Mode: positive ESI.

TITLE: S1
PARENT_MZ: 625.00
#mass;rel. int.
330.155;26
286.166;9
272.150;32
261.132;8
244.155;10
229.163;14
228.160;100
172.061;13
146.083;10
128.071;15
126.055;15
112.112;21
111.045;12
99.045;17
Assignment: Reads as inorganic or metal-containing ion. This scan alone may not settle the call. Observed at 2.6 min.

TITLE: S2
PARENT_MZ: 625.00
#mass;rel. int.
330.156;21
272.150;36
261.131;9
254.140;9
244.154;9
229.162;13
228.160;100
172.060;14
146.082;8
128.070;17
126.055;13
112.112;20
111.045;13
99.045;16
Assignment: Reads as inorganic or metal-containing ion. This scan alone may not settle the call. Observed at 2.6 min.

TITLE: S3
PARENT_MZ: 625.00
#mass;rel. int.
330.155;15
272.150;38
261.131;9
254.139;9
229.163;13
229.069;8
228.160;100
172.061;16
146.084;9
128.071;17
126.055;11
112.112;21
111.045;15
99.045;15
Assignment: Reads as inorganic or metal-containing ion. This scan alone may not settle the call. Observed at 2.6 min.

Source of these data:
Source given for the study: cover crops
Preparation in this study: Root exudates from hydroponic cultures; Acquity UPLC (T3 column) with Xevo G2-XS Q-TOF, positive mode, DIA acquisition.
Material: root exudate
Method: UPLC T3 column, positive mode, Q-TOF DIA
Setting: hydroponic
Data set: CoverCrop RootExudates LCMS/MS DIA
MassIVE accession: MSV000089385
